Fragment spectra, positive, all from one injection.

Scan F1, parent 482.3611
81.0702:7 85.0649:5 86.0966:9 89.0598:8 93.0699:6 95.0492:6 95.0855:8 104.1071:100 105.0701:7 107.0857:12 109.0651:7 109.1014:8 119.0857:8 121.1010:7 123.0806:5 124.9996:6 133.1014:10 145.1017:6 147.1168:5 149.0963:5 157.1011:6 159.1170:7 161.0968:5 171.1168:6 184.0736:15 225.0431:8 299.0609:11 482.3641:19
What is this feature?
Tentatively the lipid PC O-16:0 (C24H52NO6P, [M+H]+). This scan alone may not settle the call. Eluted at 10.2 min.
Peak assignments: 81.0702 = C6H9+ | 85.0649 = C5H9O+ | 86.0966 = C5H12N+ | 93.0699 = C7H9+ | 95.0492 = C6H7O+ | 95.0855 = C7H11+ | 104.1071 = C5H14NO+ | 105.0701 = C8H9+ | 107.0857 = C8H11+ | 109.0651 = C7H9O+ | 109.1014 = C8H13+ | 119.0857 = C9H11+ | 121.1010 = C9H13+ | 123.0806 = C8H11O+ | 124.9996 = C2H6O4P+ | 147.1168 = C11H15+ | 149.0963 = C10H13O+ | 157.1011 = C12H13+ | 159.1170 = C12H15+ | 161.0968 = C11H13O+ | 171.1168 = C13H15+ | 184.0736 = C5H15NO4P+ | 482.3641 = precursor

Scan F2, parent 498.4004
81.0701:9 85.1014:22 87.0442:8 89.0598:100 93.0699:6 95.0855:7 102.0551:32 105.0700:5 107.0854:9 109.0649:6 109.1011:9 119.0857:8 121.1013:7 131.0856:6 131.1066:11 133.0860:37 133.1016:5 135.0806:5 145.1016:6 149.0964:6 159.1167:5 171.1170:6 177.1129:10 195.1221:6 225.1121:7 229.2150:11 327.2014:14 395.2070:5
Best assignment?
Ion formula C25H56NO8+; adduct and structure open. This scan alone may not settle the call. Eluted at 10.4 min.
Peak assignments: 81.0701 = C6H9+ | 85.1014 = C6H13+ | 87.0442 = C4H7O2+ | 89.0598 = C4H9O2+ | 93.0699 = C7H9+ | 95.0855 = C7H11+ | 105.0700 = C8H9+ | 107.0854 = C8H11+ | 109.0649 = C7H9O+ | 109.1011 = C8H13+ | 119.0857 = C9H11+ | 121.1013 = C9H13+ | 131.0856 = C10H11+ | 131.1066 = C7H15O2+ | 135.0806 = C9H11O+ | 149.0964 = C10H13O+ | 159.1167 = C12H15+ | 171.1170 = C13H15+ | 177.1129 = C8H17O4+ | 195.1221 = C8H19O5+ | 225.1121 = C12H17O4+ | 327.2014 = C14H31O8+

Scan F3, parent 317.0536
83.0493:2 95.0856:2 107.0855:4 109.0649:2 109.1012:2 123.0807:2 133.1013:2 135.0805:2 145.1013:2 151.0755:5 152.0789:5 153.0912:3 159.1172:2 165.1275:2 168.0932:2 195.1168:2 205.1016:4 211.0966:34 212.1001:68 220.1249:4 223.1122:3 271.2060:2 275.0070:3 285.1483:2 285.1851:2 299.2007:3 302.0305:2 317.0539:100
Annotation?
Fragments with one fitting formula: 151.0755 C9H11O2+, 107.0855 C8H11+. No confident formula. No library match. Eluted at 10.2 min.

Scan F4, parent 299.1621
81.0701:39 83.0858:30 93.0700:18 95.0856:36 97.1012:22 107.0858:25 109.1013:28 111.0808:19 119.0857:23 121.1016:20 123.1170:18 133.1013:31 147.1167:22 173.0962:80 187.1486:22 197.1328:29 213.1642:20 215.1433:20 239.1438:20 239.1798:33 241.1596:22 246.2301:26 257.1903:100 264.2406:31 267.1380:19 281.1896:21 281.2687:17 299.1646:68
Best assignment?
Ion formula probably C17H24NaO3+. Eluted at 10.3 min.
Peak assignments: 81.0701 = C6H9+ | 83.0858 = C6H11+ | 93.0700 = C7H9+ | 95.0856 = C7H11+ | 97.1012 = C7H13+ | 107.0858 = C8H11+ | 109.1013 = C8H13+ | 111.0808 = C7H11O+ | 119.0857 = C9H11+ | 121.1016 = C9H13+ | 123.1170 = C9H15+ | 147.1167 = C11H15+ | 173.0962 = C12H13O+ | 187.1486 = C14H19+ | 197.1328 = C15H17+ | 213.1642 = C16H21+ | 215.1433 = C15H19O+ | 239.1438 = C17H19O+ | 241.1596 = C17H21O+ | 299.1646 = precursor

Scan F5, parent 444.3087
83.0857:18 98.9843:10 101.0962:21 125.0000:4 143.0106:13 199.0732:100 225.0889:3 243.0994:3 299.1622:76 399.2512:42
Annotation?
Ion C20H47NO7P+, likely [M+NH4]+ of C20H43O7P; structure open. Eluted at 10.3 min.
Peak assignments: 83.0857 = C6H11+ | 98.9843 = H4O4P+ | 101.0962 = C6H13O+ | 125.0000 = C2H6O4P+ | 143.0106 = C2H8O5P+ | 199.0732 = C6H16O5P+ | 299.1622 = C12H28O6P+ | 399.2512 = C18H40O7P+
Possible structures for C20H43O7P [M+NH4]+ (probability): CCCCCCOCCOP(=O)(OCCOCCCC)OCCOCCCC (in silico): 0.10 | not listed: 0.90

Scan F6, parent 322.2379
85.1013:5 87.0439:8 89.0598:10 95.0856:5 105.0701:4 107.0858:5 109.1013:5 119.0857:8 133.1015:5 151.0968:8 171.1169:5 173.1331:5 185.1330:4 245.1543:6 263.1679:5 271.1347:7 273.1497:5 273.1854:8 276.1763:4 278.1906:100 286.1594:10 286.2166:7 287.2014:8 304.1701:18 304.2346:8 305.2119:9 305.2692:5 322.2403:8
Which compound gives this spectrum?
Ion C19H32NO3+, likely [M+NH4]+ of C19H28O3; structure open. Eluted at 10.3 min.

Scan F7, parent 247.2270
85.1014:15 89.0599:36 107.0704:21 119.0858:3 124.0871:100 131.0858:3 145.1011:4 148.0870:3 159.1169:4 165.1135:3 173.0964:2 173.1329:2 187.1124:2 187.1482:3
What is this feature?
Ion C14H31O3+, likely [M+H]+ of C14H30O3; structure open. Eluted at 10.3 min.

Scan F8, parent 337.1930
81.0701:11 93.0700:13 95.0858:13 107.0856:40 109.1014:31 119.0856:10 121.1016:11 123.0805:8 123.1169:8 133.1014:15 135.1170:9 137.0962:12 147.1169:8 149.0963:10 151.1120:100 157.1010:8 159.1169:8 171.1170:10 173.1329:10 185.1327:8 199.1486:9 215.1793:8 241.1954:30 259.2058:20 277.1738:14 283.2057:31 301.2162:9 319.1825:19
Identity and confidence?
Neutral losses: H2O to 319.1825. Fragments with one fitting formula: 173.1329 C13H17+, 171.1170 C13H15+, 159.1169 C12H15+, 157.1010 C12H13+, 151.1120 C10H15O+, 149.0963 C10H13O+, 147.1169 C11H15+, 137.0962 C9H13O+, 135.1170 C10H15+, 123.1169 C9H15+, 123.0805 C8H11O+, 121.1016 C9H13+, 119.0856 C9H11+, 109.1014 C8H13+, 107.0856 C8H11+, 95.0858 C7H11+, 93.0700 C7H9+, 81.0701 C6H9+. Ranked ion formulas (unconfirmed): C20H30ClO2+ (score 0.43, explains 96%). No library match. Eluted at 10.4 min.

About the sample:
Source given for the study: Ocean Environmental Samples
Acquired on: Q Exactive
Method: Q Exactive
Data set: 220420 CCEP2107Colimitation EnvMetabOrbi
Tags: Ocean
